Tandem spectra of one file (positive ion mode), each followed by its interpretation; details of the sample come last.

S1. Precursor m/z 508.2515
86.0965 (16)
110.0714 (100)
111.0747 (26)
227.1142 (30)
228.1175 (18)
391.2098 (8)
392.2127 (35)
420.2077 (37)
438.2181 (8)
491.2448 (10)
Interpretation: Ion C22H34N7O7+, likely [M+H]+ of C22H33N7O7; structure open. Elutes at 4.0 min.
Assigned peaks: m/z 392.2127 C15H30N5O7+; m/z 227.1142 C9H15N4O3+; m/z 110.0714 C5H8N3+; m/z 86.0965 C5H12N+

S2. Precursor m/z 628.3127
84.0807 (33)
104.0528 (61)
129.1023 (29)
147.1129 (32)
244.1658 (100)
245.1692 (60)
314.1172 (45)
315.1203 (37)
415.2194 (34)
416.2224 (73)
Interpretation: Ion C27H46N7O8S+, likely [M+H]+ of C27H45N7O8S; structure open. Elutes at 4.0 min.
Assigned peaks: m/z 415.2194 C18H31N4O7+; m/z 244.1658 C11H22N3O3+; m/z 147.1129 C6H15N2O2+; m/z 129.1023 C6H13N2O+; m/z 104.0528 C4H10NS+; m/z 84.0807 C5H10N+

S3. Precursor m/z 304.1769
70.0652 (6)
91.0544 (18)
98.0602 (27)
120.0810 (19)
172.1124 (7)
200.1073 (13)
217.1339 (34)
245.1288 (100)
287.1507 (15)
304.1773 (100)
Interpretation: [M+H]+ of C15H21N5O2; probably N=C(N)NCCCC1NC(=O)C(Cc2ccccc2)NC1=O or a near isomer. Elutes at 4.0 min.
Ranked candidates for C15H21N5O2 [M+H]+: N=C(N)NCCCC1NC(=O)C(Cc2ccccc2)NC1=O (0.74); something else (0.26)
Assigned peaks: m/z 304.1773 C15H22N5O2+ (precursor); m/z 287.1507 C15H19N4O2+; m/z 245.1288 C14H17N2O2+; m/z 217.1339 C13H17N2O+; m/z 200.1073 C13H14NO+; m/z 172.1124 C12H14N+; m/z 120.0810 C8H10N+; m/z 98.0602 C5H8NO+; m/z 91.0544 C7H7+; m/z 70.0652 C4H8N+

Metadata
Sample origin: Bifidobacterium longum
Acquired on: Orbitrap Fusion Lumos
Preparation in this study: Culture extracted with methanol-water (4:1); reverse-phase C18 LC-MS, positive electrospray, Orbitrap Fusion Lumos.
Extract: methanol-water (4:1)
Time: 8 hours
Method: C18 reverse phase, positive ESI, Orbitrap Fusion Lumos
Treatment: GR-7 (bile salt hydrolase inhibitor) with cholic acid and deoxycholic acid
Material: culture
Study: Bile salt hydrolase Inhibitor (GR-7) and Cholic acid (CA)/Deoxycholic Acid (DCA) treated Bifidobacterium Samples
